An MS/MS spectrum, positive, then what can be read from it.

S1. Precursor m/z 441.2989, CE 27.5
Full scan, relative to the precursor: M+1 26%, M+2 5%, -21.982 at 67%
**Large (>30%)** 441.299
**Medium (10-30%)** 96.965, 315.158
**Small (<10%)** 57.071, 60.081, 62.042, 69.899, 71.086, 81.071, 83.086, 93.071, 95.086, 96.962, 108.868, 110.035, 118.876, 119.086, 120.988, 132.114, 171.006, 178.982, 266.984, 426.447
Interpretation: Ion formula C26H42NaO4+; adduct and structure open. A better scan would help confirm this. Eluted at 22.9 min.

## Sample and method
Organism or sample type: Homo sapiens
MS platform: Thermo Q Exactive Orbitrap
Preparation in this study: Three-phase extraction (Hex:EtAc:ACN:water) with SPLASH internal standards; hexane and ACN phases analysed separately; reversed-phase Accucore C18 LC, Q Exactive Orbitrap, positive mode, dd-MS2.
Material: adipose tissue
Clinical group: healthy
Extract: acetonitrile phase (polar lipids)
This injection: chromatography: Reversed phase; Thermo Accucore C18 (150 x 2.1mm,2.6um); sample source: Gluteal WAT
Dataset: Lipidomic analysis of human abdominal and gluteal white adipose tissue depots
